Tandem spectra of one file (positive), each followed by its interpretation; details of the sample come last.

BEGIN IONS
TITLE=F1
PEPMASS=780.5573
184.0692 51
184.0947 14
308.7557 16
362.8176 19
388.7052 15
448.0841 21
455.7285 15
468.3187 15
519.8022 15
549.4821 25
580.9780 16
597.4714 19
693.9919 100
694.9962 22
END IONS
Ion formula probably C44H79NO8P+. This scan alone may not settle the call. Much of the strong signal is not assigned to this ion. RT 7.6 min.

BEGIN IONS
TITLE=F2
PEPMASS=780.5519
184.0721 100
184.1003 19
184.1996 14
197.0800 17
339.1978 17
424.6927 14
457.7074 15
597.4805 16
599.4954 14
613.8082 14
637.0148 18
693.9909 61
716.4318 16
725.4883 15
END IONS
Likely formula C44H78NO8P ([M+H]+, ion C44H79NO8P+). Much of the strong signal is not assigned to this ion. RT 7.7 min.

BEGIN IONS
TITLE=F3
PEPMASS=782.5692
184.0749 100 C12H10NO+
193.0875 19 C14H11N+•
207.9969 25
223.0681 15
257.0130 12
422.7799 13
423.2099 15
452.1247 13
523.4852 13 C37H63O+
525.4517 17 C32H61O5+
573.0944 23
591.5723 17 C39H75O3+
599.4916 19 C38H65NO4+•
663.4583 12
END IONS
Probably PC 36:4, C44H80NO8P, as [M+H]+. RT 7.7 min.

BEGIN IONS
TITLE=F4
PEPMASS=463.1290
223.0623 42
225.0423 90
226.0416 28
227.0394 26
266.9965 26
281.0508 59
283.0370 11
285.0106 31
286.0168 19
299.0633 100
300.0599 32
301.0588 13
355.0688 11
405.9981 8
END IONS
No formula scored well. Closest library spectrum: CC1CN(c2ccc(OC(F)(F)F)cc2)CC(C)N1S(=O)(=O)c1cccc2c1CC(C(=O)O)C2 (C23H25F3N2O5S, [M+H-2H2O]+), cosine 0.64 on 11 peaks; too weak to name it. RT 7.8 min.

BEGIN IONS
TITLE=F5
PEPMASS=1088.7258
285.2445 9
306.2716 7
524.4907 7
549.1666 9
666.6381 100 C42H84NO4+
667.6364 39
667.7278 7
670.6267 9 C41H85NO3P+
681.4561 7
752.9100 7
885.3301 8
914.4476 9
1018.5861 6
1031.7902 9
END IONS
Ion formula probably C54H107NO18P+. This scan alone may not settle the call. RT 8.1 min.
Chance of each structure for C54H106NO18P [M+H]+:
  MIPC t18:0/24:0, CCCCCCCCCCCCCCCCCCCCCCC(O)C(=O)NC(COP(=O)(O)OC1C(O)C(O)C(O)C(O)C1OC1OC(CO)C(O)C(O)C1O)C(O)C(O)CCCCCCCCCCCCCC: 0.13
  MIPC t20:0/22:0, CCCCCCCCCCCCCCCCCCCCC(O)C(=O)NC(COP(=O)(O)OC1C(O)C(O)C(O)C(O)C1OC1OC(CO)C(O)C(O)C1O)C(O)C(O)CCCCCCCCCCCCCCCC: 0.08
  something else: 0.79

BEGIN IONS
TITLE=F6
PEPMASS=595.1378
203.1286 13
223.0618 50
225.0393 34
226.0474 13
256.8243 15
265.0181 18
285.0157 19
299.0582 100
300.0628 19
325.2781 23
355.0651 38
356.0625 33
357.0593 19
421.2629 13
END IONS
Reads as siloxane background ion. This scan alone may not settle the call. RT 8.2 min.

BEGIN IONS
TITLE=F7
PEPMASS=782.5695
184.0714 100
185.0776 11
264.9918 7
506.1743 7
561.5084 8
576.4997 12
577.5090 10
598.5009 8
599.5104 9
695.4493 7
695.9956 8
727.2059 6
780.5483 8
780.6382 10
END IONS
Ion formula probably C44H81NO8P+. RT 8.2 min.

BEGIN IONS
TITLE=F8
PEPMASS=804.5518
184.0718 10
339.2762 7
465.2371 10 C23H39NaO6P+
554.3359 7
599.5037 32 C39H67O4+
600.5143 25 C42H66NO+
621.4868 100
622.4811 49
623.4922 14
625.5227 13
745.4729 54
746.4830 19 C41H72NaO8P+•
747.4860 14
804.5435 32 precursor
END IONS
A weak lead: PC 36:4, C44H80NO8P, [M+Na]+. RT 8.6 min.

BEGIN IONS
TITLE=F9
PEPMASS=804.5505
184.0771 9
278.1372 8
599.4962 17
600.5136 7
601.5206 9
621.4824 100
621.7106 7
622.4835 58
623.4976 20
640.6016 7
745.4835 56
746.4835 23 C41H72NaO8P+•
747.4811 12 C40H71NNaO8P+•
804.5477 36 precursor
END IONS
A weak lead: PC 36:4, C44H80NO8P, [M+Na]+. RT 8.6 min.

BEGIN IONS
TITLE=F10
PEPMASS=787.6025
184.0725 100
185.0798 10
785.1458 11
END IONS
Ion formula probably C44H85NO8P+. The selected precursor is its M+1 isotope peak. RT 8.6 min.

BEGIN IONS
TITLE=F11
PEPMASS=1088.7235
223.0599 9 C11H11O5+
299.2559 14
381.2941 10
538.4871 10
647.1042 9
666.6401 100 C42H84NO4+
667.6418 44
805.5468 12
806.5596 14 C42H80NO13+
808.5916 19
809.5870 11 C43H86O11P+
893.0202 11
1067.7498 9
1085.6801 9
END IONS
Ion formula probably C54H107NO18P+. RT 8.7 min.

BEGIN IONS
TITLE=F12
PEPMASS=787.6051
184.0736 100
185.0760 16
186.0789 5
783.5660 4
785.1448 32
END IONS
Ion formula probably C44H85NO8P+. The selected precursor is its M+1 isotope peak. RT 8.7 min.

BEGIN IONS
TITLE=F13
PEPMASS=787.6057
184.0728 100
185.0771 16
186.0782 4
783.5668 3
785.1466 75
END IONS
Ion formula probably C44H85NO8P+. The selected precursor is its M+1 isotope peak. RT 8.8 min.

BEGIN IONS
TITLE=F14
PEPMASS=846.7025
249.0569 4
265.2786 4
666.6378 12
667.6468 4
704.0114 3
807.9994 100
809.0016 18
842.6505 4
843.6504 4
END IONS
Ion formula probably C48H96NO10+. Much of the strong signal is not assigned to this ion. RT 9.0 min.

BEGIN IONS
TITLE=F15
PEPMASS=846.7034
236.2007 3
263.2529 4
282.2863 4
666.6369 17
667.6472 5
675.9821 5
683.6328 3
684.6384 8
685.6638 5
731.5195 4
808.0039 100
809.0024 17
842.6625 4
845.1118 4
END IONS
Ion formula probably C48H96NO10+. Much of the strong signal is not assigned to this ion. RT 9.0 min.

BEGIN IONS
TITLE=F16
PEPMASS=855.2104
223.0646 71
300.0634 66 C16H12O6+•
341.0194 41
355.0710 100
356.0722 43
359.0274 80
360.0302 28
400.9896 27
415.0341 55
416.0302 35
417.0397 41
431.0701 36
475.0067 97
808.0007 30
END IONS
Ion formula probably C42H40NaO18+. RT 9.0 min.

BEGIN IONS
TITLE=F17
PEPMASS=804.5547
186.1030 12 C13H14O+•
239.0937 20 C15H13NO2+•
299.0579 11
300.0701 13
465.2433 13
575.4974 13
599.5115 29
621.4874 100
622.4852 30
691.6139 11
717.4446 24 C39H67NaO8P+ (loss of C5H13N)
745.4748 64 C41H71NaO8P+ (loss of C3H9N)
746.4869 27 C41H72NaO8P+•
802.5099 12
END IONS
Ion formula C44H80NNaO8P+; adduct and structure open. Likely class: Glycerophospholipids. This scan alone may not settle the call. RT 9.2 min.

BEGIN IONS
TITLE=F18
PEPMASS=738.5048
176.1485 13
221.0475 13
239.2395 14
275.2047 12
356.6764 12
415.2331 13
575.5052 67 C37H67O4+
597.4901 100
598.5021 13
601.5138 21 C37H70NaO4+
695.4603 50 C37H69NaO8P+ (loss of C2H5N)
696.4662 24
735.4979 13
738.5143 26
END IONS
Ion formula probably C39H74NNaO8P+. Likely class: Glycerophospholipids. RT 9.2 min.

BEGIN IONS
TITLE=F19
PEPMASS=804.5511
184.0706 30
215.1044 21
319.2713 20
343.0292 19
599.5080 100 C42H65NO+•
600.5115 25
621.4866 89
622.4919 87 C35H70NNaO4P+
647.4689 19 C42H63O5+
699.5378 20
717.4379 25
745.4822 95
746.4791 30
804.5524 56 precursor
END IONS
Likely formula C44H80NO8P ([M+Na]+, ion C44H80NNaO8P+). Likely class: Glycerophospholipids. RT 9.2 min.

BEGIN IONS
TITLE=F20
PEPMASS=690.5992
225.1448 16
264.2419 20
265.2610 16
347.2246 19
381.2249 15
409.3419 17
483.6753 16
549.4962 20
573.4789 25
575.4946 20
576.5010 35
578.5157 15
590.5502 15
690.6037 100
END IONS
Ion formula probably C41H81NNaO5+. This ion alone may not settle the call. RT 9.2 min.

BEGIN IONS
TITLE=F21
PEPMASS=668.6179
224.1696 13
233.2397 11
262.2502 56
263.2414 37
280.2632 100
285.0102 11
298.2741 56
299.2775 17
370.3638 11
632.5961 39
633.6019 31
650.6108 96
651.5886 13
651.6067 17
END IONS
Probably Cer 41:1;O4, C41H81NO5, as [M+H]+. RT 9.3 min.

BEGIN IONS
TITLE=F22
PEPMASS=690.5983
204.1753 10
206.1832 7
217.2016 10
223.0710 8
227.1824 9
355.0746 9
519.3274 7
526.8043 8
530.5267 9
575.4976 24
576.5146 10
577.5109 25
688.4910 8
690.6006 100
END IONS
Ion formula C41H81NNaO5+; adduct and structure open. This ion alone may not settle the call. RT 9.4 min.

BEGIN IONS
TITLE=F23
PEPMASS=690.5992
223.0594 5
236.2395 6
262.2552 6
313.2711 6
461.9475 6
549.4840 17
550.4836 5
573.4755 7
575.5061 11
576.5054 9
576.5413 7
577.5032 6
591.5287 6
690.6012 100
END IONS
Ion formula C41H81NNaO5+; adduct and structure open. This ion alone may not settle the call. RT 9.4 min.

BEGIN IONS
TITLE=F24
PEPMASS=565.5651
238.0840 4
275.0189 5
282.2792 100 C18H36NO+
283.2783 11
299.3082 4
310.3117 32
311.3089 5
327.3465 7
328.3335 7
356.0589 4
427.1723 4
469.0537 5
470.3656 6
563.3792 7
END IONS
Ion formula probably C36H73N2O2+. RT 9.4 min.
Chance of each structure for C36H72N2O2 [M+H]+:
  N-[2-(hexadecanoylamino)ethyl]octadecanamide, CCCCCCCCCCCCCCCCCC(=O)NCCNC(=O)CCCCCCCCCCCCCCC: 0.13
  something else: 0.87

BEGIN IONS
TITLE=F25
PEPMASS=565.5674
281.2964 26
282.2788 100 C18H36NO+
283.2871 27
284.2789 8
299.0614 6
299.3026 28
300.3091 8
309.3233 22
310.3108 83 C20H40NO+
311.3145 19
355.1081 7
525.3347 7
563.3705 8
565.5637 9 precursor
END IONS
Ion formula probably C36H73N2O2+. RT 9.4 min.
Chance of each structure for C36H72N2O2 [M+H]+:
  N-[2-(hexadecanoylamino)ethyl]octadecanamide, CCCCCCCCCCCCCCCCCC(=O)NCCNC(=O)CCCCCCCCCCCCCCC: 0.15
  something else: 0.85

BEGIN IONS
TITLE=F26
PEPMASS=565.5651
217.0844 4
281.2939 23 C18H37N2+
282.2792 82 C18H36NO+
283.2872 16
284.2809 4
299.3077 15
300.3086 4
309.3266 12 C20H41N2+
310.3091 100 C20H40NO+
311.3151 14
311.3658 5 C22H47+
312.3133 7
327.3366 26 C20H43N2O+
328.3331 4
END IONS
[M+H]+ of C36H72N2O2; probably N-[2-(hexadecanoylamino)ethyl]octadecanamide, CCCCCCCCCCCCCCCCCC(=O)NCCNC(=O)CCCCCCCCCCCCCCC or a near isomer. RT 9.5 min.
Chance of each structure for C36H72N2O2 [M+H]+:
  N-[2-(hexadecanoylamino)ethyl]octadecanamide, CCCCCCCCCCCCCCCCCC(=O)NCCNC(=O)CCCCCCCCCCCCCCC: 0.72
  something else: 0.28

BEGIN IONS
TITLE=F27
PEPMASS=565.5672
222.0104 3
238.0793 3
281.2953 22 C18H37N2+
282.2791 87 C18H36NO+
283.2859 7
299.3078 22
309.3263 14 C20H41N2+
310.3091 100 C20H40NO+
311.3123 30
327.3367 8 C20H43N2O+
328.3410 4
374.1158 3
398.2206 4
527.2736 3
END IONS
[M+H]+ of C36H72N2O2; probably N-[2-(hexadecanoylamino)ethyl]octadecanamide, CCCCCCCCCCCCCCCCCC(=O)NCCNC(=O)CCCCCCCCCCCCCCC or a near isomer. RT 9.5 min.
Chance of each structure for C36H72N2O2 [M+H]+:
  N-[2-(hexadecanoylamino)ethyl]octadecanamide, CCCCCCCCCCCCCCCCCC(=O)NCCNC(=O)CCCCCCCCCCCCCCC: 0.72
  something else: 0.28

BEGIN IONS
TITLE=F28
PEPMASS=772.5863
184.0727 100 C5H15NO4P+
185.0758 16
296.9498 6
341.2786 6
413.3582 12
414.3540 8
431.2023 7
492.3372 8
492.9722 8
575.4992 9
577.5286 9 C34H74O4P+
599.5065 8
730.5931 6
732.6984 8
END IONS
Ion formula probably C43H83NO8P+. Likely class: Glycerophospholipids. RT 9.5 min.

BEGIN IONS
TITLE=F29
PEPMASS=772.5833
184.0739 100 C5H15NO4P+
185.0757 5
195.0023 5
227.0611 5
247.1199 4
251.1565 4
279.2359 4
284.8107 5
311.2893 4
395.3503 4 C25H47O3+
575.5092 10
770.1304 11
770.5592 7
772.5812 7 precursor
END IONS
Ion formula probably C43H83NO8P+. Likely class: Glycerophospholipids. RT 9.5 min.

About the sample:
Instrument: maXis
This injection: method: C18 reversed phase, ESI, maXis Q-TOF; run type: blank
Dataset: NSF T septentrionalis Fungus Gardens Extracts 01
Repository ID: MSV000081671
